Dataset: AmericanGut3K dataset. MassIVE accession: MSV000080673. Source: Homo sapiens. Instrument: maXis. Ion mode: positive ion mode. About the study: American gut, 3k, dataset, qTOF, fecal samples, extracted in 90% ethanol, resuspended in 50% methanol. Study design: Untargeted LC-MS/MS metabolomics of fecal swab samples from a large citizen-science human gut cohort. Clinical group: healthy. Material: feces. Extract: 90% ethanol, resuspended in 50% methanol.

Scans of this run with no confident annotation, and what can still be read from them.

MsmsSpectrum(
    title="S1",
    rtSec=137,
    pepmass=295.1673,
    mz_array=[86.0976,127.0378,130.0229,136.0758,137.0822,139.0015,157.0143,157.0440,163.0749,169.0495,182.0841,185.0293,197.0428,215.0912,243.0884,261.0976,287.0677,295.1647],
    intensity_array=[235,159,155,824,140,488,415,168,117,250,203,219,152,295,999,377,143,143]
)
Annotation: Best ion formula, uncertain: C15H23N2O4+. This scan alone may not settle the call.

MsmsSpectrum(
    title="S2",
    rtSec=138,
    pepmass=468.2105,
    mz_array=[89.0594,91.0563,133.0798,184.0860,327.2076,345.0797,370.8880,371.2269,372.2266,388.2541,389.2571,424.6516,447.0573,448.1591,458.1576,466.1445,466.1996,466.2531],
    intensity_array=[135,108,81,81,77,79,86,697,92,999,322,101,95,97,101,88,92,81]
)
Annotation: Precursor loses SO3 to 388.2541. By mass alone: 89.0594 C4H9O2+.

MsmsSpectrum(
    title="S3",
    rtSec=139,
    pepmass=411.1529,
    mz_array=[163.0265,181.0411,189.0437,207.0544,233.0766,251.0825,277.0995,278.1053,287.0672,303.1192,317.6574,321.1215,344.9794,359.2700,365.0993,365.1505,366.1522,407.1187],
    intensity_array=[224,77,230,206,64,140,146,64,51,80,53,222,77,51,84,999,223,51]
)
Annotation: Best ion formula, uncertain: C22H23N2O6+. This scan alone may not settle the call. (p = 0.75).
Assigned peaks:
  163.0265: C8H5NO3+•
  207.0544: C13H7N2O+
  233.0766: C8H13N2O6+ (C14H10 lost)
  251.0825: C15H11N2O2+ (C7H12O4 lost)
  287.0672: C14H11N2O5+ (C8H12O lost)
  321.1215: C19H17N2O3+ (C3H6O3 lost)
  365.0993: C21H17O6+ (CH6N2 lost)
  365.1505: C21H21N2O4+ (CH2O2 lost)
Structure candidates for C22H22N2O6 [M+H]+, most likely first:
  0.12 COc1cccc(C2NC(Cc3ccccc3)(C(=O)O)C3C(=O)N(C)C(=O)C23)c1O
  0.11 CCC1(C(=O)O)NC(c2cccc(OC)c2O)C2C(=O)N(c3ccccc3)C(=O)C21
  0.03 COc1cccc(C2NC(C)(C(=O)O)C3C(=O)N(Cc4ccccc4)C(=O)C23)c1O
  0.74 other

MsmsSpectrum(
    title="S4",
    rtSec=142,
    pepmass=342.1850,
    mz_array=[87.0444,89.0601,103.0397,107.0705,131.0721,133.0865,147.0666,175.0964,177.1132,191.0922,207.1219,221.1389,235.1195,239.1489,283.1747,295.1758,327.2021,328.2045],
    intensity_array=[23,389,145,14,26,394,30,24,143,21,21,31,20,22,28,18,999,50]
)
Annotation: Reads as magnesium adduct ion (MgC18H28N3S+). (p = 0.64)

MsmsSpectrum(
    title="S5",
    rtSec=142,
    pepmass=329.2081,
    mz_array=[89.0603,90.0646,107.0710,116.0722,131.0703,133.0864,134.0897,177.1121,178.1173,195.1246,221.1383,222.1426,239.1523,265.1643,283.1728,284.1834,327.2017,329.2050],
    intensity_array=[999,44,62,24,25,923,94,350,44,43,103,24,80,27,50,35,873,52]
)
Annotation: By mass alone: 107.0710 C4H11O3+, 89.0603 C4H9O2+. Possible markers: 89.0603 (polyethylene glycol unit).

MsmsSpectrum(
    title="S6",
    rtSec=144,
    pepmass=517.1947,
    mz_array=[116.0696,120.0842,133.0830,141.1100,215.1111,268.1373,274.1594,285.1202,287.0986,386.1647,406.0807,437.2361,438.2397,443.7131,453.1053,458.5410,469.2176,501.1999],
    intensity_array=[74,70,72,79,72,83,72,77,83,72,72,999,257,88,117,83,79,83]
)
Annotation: Precursor loses SO3 to 437.2361. By mass alone: 116.0696 C5H10NO2+.

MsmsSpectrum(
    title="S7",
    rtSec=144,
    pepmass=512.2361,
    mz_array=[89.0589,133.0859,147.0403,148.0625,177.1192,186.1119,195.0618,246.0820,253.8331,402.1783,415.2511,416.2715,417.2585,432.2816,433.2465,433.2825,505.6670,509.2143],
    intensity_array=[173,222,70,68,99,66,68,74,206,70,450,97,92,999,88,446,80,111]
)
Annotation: Best ion formula, uncertain: C18H42NO13S+. This scan alone may not settle the call.

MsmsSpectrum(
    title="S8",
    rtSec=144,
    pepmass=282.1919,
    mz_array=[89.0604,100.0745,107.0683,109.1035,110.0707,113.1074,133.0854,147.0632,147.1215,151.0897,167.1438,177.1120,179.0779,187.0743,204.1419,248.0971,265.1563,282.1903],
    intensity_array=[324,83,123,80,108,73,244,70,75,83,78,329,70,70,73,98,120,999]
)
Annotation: Best ion formula, uncertain: C12H28NO6+. This scan alone may not settle the call.

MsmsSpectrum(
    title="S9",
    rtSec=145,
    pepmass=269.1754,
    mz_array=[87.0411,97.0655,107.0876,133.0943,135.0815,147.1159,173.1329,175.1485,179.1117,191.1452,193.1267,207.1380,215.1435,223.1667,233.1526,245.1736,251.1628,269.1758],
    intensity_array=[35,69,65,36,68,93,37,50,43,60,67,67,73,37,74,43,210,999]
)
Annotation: The ion is C15H25O4+.

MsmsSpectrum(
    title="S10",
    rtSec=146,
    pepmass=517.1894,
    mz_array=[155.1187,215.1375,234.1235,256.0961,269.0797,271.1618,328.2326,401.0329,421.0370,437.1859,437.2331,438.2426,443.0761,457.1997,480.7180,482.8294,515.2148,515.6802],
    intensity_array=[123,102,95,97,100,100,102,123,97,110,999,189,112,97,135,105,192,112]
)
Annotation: Precursor loses SO3 to 437.2331.

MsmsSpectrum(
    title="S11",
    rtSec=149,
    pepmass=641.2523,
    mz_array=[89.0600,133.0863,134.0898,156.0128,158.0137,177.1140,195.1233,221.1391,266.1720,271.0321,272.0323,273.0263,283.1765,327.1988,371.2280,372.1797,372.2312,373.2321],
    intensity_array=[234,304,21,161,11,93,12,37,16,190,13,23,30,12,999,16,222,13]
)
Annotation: By mass alone: 89.0600 C4H9O2+. Possible markers: 89.0600 (polyethylene glycol unit).

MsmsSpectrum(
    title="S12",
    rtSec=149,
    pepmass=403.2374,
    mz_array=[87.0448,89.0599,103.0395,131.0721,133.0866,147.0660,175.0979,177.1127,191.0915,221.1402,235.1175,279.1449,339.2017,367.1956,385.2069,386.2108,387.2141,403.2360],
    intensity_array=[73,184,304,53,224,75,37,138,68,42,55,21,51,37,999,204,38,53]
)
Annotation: Reads as magnesium adduct ion (MgC14H36N4O6Na+). (p = 0.73)

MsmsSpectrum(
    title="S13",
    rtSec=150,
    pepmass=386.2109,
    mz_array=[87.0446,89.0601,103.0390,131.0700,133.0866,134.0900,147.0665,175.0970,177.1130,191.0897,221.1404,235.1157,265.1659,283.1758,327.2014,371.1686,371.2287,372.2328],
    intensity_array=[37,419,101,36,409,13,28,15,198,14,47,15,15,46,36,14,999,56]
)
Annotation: Reads as magnesium adduct ion (MgC13H34N2O9+). This scan alone may not settle the call. (p = 0.68)

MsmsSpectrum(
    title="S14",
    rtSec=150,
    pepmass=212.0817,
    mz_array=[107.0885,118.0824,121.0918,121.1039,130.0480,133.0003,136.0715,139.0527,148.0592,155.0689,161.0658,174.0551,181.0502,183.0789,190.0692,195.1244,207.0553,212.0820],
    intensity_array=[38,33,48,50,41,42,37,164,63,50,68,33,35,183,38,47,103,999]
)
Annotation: Best ion formula, uncertain: C12H10N3O+.

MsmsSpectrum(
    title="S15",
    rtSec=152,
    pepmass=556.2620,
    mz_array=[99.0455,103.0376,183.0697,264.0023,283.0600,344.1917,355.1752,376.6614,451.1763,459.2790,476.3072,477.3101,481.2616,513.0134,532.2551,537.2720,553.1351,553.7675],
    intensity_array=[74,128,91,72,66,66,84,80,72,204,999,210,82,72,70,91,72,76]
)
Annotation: Unassigned.
